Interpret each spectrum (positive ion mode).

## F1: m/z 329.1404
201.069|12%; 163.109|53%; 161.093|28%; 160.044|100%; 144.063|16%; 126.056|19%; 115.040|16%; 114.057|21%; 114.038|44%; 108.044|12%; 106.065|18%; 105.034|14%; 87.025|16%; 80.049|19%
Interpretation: Fragments with one fitting formula: 126.056 C6H8NO2+, 106.065 C7H8N+. No formula scored well. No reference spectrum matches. Retention time: 4.5 min.

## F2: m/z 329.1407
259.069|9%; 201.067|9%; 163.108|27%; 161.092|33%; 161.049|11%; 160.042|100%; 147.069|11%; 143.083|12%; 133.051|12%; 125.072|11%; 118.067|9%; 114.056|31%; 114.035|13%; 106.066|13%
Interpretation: Fragments with one fitting formula: 114.056 C5H8NO2+, 106.066 C7H8N+. No formula scored well. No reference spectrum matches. Retention time: 4.5 min.

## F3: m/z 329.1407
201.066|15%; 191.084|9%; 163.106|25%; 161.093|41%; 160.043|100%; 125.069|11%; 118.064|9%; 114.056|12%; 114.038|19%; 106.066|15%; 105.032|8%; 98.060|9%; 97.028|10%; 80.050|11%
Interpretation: Fragments with one fitting formula: 163.106 C6H15N2O3+, 114.056 C5H8NO2+, 80.050 C5H6N+. No formula scored well. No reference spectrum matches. Retention time: 4.6 min.

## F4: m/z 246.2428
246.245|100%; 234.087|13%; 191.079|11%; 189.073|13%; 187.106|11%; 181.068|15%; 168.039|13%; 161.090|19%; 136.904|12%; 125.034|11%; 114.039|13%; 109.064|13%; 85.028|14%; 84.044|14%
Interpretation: Best ion formula, uncertain: C14H32NO2+. This scan alone may not settle the call. Retention time: 4.6 min.

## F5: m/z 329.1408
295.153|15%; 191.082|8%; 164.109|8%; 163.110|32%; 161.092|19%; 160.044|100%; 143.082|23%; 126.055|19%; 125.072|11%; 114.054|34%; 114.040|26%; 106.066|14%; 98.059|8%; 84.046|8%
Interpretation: Mass differences fit H2S to 295.153. Fragments with one fitting formula: 106.066 C7H8N+, 84.046 C4H6NO+. No formula scored well. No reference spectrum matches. Retention time: 4.6 min.

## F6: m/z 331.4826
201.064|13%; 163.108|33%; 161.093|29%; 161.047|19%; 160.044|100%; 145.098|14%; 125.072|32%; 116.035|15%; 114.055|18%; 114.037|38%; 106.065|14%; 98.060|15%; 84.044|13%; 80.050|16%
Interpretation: Fragments with one fitting formula: 114.055 C5H8NO2+, 80.050 C5H6N+. No formula scored well. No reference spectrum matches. Retention time: 4.6 min.

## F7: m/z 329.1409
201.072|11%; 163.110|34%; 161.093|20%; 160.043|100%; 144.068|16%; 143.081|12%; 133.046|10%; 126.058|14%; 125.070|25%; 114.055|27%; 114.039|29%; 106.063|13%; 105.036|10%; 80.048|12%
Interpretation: Fragments with one fitting formula: 114.055 C5H8NO2+. No formula scored well. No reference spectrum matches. Retention time: 4.6 min.

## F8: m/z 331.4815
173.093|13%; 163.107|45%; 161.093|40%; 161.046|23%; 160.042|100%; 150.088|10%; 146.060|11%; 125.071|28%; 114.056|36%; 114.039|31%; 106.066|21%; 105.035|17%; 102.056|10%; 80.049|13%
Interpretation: Fragments with one fitting formula: 114.056 C5H8NO2+, 102.056 C4H8NO2+. No formula scored well. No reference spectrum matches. Retention time: 4.6 min.

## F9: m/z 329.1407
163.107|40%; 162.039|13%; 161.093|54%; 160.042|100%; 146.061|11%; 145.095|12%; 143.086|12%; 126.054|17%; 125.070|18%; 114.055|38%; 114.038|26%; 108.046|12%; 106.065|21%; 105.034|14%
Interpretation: Fragments with one fitting formula: 143.086 C11H11+, 114.055 C5H8NO2+. No formula scored well. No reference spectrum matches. Retention time: 4.6 min.

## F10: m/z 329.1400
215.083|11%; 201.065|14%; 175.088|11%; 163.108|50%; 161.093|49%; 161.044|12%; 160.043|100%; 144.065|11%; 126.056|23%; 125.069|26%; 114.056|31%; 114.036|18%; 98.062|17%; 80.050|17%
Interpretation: Fragments with one fitting formula: 114.056 C5H8NO2+, 98.062 C5H8NO+, 80.050 C5H6N+. No formula scored well. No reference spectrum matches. Retention time: 4.7 min.

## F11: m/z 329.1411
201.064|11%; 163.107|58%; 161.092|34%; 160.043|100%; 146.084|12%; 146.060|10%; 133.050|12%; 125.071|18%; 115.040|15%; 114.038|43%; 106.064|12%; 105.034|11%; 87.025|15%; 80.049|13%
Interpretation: No formula scored well. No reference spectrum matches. Retention time: 4.7 min.

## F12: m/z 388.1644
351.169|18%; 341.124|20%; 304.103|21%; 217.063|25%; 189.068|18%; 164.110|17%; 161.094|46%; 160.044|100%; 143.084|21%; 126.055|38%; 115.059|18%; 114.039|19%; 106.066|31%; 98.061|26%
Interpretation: Fragments with one fitting formula: 106.066 C7H8N+. No formula scored well. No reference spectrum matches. Retention time: 4.7 min.

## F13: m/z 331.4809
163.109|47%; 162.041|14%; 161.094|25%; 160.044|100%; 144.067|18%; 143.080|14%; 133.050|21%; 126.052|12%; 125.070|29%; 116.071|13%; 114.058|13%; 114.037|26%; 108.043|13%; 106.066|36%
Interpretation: Fragments with one fitting formula: 116.071 C5H10NO2+, 106.066 C7H8N+. No formula scored well. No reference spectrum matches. Retention time: 4.7 min.

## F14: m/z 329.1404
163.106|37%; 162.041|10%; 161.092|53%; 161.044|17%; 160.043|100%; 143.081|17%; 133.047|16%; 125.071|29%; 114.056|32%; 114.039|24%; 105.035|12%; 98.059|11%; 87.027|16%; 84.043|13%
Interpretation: Fragments with one fitting formula: 163.106 C6H15N2O3+, 114.056 C5H8NO2+. No formula scored well. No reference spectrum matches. Retention time: 4.7 min.

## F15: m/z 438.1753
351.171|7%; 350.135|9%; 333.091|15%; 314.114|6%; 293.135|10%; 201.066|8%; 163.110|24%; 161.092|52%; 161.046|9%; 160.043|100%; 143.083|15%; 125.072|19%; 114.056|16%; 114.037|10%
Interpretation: Fragments with one fitting formula: 114.056 C5H8NO2+. No formula scored well. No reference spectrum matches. Retention time: 4.8 min.

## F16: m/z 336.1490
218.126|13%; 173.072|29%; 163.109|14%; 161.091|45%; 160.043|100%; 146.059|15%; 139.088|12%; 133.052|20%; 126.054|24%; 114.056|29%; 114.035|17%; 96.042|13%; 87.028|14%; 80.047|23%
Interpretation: Fragments with one fitting formula: 139.088 C7H11N2O+, 114.056 C5H8NO2+. No formula scored well. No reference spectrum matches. Retention time: 4.8 min.

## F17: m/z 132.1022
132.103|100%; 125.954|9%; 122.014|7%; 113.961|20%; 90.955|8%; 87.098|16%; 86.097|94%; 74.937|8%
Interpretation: C6H14NO2+; most likely C6H13NO2 as [M+H]+. No structure assigned. Class: Carboxylic acids and derivatives. This scan alone may not settle the call. Retention time: 4.8 min.
Structure candidates for C6H13NO2 [M+H]+, most likely first: Leucine, CC(C)CC(N)C(=O)O, p=25% | none of these, p=75%
Peak assignments: m/z 132.103 precursor | m/z 86.097 C5H12N+ loss of CH2O2

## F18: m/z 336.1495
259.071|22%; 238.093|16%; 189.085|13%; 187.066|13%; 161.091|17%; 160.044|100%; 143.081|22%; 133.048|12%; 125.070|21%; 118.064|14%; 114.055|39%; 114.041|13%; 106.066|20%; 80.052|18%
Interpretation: No formula scored well. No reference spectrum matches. Retention time: 4.8 min.

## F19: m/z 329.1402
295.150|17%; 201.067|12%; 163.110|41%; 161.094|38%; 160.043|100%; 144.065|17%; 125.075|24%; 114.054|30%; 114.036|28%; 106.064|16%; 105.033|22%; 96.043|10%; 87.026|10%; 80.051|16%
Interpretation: Mass differences fit H2S to 295.150. Fragments with one fitting formula: 80.051 C5H6N+. No formula scored well. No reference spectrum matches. Retention time: 4.9 min.

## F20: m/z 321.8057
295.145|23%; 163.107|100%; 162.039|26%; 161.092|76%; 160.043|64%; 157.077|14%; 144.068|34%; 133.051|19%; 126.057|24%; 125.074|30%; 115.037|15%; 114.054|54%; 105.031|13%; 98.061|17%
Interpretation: No formula scored well. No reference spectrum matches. Retention time: 4.9 min.

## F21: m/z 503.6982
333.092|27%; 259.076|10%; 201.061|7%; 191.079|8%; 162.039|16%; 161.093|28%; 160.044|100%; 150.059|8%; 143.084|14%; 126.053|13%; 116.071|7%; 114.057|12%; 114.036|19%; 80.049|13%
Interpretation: Fragments with one fitting formula: 116.071 C5H10NO2+, 114.057 C5H8NO2+. No formula scored well. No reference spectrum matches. Retention time: 4.9 min.

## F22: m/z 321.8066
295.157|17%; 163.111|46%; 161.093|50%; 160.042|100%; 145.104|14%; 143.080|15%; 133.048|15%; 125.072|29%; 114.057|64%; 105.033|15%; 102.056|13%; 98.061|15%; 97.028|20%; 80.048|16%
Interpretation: Fragments with one fitting formula: 114.057 C5H8NO2+, 102.056 C4H8NO2+. No formula scored well. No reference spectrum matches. Retention time: 4.9 min.

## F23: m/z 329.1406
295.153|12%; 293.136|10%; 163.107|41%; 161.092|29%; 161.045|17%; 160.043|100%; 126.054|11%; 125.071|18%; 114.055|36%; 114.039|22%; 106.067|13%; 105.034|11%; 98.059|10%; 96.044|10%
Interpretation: Mass differences fit H2S to 295.153. Fragments with one fitting formula: 114.055 C5H8NO2+. No formula scored well. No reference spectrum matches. Retention time: 5.0 min.

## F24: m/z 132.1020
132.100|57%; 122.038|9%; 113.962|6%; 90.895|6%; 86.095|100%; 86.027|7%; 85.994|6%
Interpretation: [M+H]+ of C6H13NO2; a weak lead is Leucine, CC(C)CC(N)C(=O)O or something close to it. Class: Carboxylic acids and derivatives. This scan alone may not settle the call. Retention time: 5.0 min.
Structure candidates for C6H13NO2 [M+H]+, most likely first: Leucine, CC(C)CC(N)C(=O)O, p=56% | Isoleucine, CCC(C)C(N)C(=O)O, p=6% | none of these, p=38%
Peak assignments: m/z 132.100 precursor | m/z 86.095 C5H12N+ loss of CH2O2

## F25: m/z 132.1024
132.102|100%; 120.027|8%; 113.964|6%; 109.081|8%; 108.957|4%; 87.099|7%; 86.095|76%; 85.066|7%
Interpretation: C6H14NO2+; most likely C6H13NO2 as [M+H]+. No structure assigned. Class: Carboxylic acids and derivatives. This scan alone may not settle the call. Retention time: 5.1 min.
Structure candidates for C6H13NO2 [M+H]+, most likely first: Leucine, CC(C)CC(N)C(=O)O, p=23% | none of these, p=77%
Peak assignments: m/z 132.102 precursor | m/z 86.095 C5H12N+ loss of CH2O2 | m/z 85.066 C5H9O+ loss of CH5NO

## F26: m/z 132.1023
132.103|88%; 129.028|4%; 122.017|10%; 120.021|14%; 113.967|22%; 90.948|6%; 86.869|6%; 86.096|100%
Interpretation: C6H14NO2+; most likely C6H13NO2 as [M+H]+. No structure assigned. This scan alone may not settle the call. Retention time: 5.2 min.
Structure candidates for C6H13NO2 [M+H]+, most likely first: Isoleucine, CCC(C)C(N)C(=O)O, p=13% | Leucine, CC(C)CC(N)C(=O)O, p=4% | none of these, p=83%
Peak assignments: m/z 132.103 precursor | m/z 86.096 C5H12N+ loss of CH2O2

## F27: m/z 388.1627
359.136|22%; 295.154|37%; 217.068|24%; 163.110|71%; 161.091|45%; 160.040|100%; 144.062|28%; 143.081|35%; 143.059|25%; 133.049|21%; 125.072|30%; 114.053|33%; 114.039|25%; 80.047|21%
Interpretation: Fragments with one fitting formula: 161.091 C6H13N2O3+. No formula scored well. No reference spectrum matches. Retention time: 5.3 min.

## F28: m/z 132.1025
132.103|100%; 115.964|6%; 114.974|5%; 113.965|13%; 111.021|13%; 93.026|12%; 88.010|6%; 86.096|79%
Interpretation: Best ion formula, uncertain: C6H14NO2+. Class: Carboxylic acids and derivatives. Retention time: 5.3 min.
Structure candidates for C6H13NO2 [M+H]+, most likely first: Isoleucine, CCC(C)C(N)C(=O)O, p=13% | Leucine, CC(C)CC(N)C(=O)O, p=4% | none of these, p=83%
Peak assignments: m/z 132.103 precursor | m/z 86.096 C5H12N+ loss of CH2O2

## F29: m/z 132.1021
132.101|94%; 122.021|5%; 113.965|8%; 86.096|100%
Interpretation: [M+H]+ of C6H13NO2; a weak lead is Leucine, CC(C)CC(N)C(=O)O or something close to it. Class: Carboxylic acids and derivatives. Retention time: 5.4 min.
Structure candidates for C6H13NO2 [M+H]+, most likely first: Leucine, CC(C)CC(N)C(=O)O, p=60% | Isoleucine, CCC(C)C(N)C(=O)O, p=6% | none of these, p=34%
Peak assignments: m/z 132.101 precursor | m/z 86.096 C5H12N+ loss of CH2O2

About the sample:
Acquired on: maXis
Run type: blank
Study: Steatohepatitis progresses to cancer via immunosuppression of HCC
Keywords: HCC, NAFLD, NASH
Repository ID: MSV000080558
